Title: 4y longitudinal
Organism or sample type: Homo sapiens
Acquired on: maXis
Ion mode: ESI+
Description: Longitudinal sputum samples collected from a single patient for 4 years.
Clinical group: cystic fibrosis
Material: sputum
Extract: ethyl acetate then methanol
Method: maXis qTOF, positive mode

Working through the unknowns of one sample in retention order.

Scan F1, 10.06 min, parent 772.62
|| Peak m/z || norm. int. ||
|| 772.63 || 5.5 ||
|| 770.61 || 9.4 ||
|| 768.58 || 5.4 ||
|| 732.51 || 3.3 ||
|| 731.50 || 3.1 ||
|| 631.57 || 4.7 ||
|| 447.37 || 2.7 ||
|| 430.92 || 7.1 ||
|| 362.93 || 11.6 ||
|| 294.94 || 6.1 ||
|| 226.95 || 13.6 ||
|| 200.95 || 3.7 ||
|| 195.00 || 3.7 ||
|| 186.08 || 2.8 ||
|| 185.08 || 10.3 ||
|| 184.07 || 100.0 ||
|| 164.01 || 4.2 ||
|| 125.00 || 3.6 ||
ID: Probably PC O-36:2, C44H86NO7P, as [M+H]+. (p = 0.75)

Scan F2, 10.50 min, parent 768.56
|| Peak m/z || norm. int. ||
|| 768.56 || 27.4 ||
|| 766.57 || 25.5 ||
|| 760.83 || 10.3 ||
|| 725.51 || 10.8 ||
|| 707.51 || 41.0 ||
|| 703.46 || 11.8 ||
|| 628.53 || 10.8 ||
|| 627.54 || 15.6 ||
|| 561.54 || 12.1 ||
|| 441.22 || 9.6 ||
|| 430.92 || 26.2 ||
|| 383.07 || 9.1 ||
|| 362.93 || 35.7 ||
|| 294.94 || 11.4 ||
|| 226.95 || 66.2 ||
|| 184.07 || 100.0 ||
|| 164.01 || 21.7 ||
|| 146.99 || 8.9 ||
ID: Ion formula probably C41H80NNaO8P+. Another ion of the same compound would help confirm this.

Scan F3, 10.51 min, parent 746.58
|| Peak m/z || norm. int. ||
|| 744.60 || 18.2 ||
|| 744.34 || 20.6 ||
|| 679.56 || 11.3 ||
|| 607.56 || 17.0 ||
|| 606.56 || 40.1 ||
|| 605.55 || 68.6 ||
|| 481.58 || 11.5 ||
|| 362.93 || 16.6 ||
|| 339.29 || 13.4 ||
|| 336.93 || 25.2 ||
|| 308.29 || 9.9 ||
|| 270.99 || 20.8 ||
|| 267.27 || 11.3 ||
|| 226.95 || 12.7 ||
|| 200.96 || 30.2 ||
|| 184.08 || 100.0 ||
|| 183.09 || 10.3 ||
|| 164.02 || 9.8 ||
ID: Ion formula probably C41H81NO8P+.

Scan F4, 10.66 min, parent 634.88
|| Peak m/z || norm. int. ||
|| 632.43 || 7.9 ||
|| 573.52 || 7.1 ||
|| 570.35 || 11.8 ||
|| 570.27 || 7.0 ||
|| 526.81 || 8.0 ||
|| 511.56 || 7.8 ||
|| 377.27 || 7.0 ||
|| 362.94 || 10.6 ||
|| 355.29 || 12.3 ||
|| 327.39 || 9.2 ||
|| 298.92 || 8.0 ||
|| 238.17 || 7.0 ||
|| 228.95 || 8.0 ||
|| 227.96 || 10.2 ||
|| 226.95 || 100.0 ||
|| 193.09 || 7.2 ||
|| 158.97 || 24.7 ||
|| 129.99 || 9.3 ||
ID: Likely inorganic or metal-containing ion. A better scan would help confirm this. (p = 0.78)

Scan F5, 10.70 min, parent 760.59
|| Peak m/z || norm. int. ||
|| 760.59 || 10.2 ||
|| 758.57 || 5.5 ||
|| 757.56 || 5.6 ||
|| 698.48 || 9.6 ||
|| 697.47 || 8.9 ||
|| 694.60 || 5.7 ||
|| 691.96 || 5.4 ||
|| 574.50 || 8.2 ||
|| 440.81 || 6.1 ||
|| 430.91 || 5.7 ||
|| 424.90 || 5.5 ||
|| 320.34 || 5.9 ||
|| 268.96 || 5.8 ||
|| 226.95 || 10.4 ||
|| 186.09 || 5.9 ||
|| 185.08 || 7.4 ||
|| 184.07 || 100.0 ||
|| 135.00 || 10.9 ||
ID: Ion formula probably C42H83NO8P+.

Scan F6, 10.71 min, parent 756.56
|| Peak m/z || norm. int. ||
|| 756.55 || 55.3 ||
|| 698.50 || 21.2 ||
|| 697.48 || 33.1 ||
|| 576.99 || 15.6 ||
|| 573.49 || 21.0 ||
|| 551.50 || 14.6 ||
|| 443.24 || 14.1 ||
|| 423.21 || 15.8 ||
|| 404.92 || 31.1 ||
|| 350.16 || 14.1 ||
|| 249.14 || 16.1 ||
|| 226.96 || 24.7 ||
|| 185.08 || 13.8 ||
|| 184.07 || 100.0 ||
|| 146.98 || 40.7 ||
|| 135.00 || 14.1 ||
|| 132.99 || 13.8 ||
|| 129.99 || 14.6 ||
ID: C42H79NO8P+; most likely C42H79NO8P as [M]+. No structure assigned.

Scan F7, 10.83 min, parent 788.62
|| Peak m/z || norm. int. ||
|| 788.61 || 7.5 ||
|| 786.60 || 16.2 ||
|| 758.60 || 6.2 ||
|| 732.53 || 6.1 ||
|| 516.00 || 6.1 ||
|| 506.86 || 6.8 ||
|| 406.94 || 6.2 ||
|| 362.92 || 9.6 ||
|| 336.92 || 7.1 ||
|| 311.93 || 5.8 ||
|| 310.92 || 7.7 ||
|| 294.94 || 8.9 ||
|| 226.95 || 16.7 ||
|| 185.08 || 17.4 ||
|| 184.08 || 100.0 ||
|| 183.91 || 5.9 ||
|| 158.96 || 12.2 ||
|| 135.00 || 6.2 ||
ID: C44H87NO8P+; most likely C44H86NO8P as [M+H]+. No structure assigned. (p = 0.75)

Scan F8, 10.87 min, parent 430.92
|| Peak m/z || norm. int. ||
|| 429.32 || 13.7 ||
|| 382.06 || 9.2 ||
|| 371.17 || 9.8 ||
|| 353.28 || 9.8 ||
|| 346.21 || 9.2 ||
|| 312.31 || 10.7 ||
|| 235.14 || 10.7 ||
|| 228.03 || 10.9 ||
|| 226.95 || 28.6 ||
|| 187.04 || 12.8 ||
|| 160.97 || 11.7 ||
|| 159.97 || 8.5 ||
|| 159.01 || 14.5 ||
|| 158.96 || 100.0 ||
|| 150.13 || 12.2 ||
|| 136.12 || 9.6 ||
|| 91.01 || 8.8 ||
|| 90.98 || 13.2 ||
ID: Likely inorganic or metal-containing ion. A better scan would help confirm this. (p = 0.71)
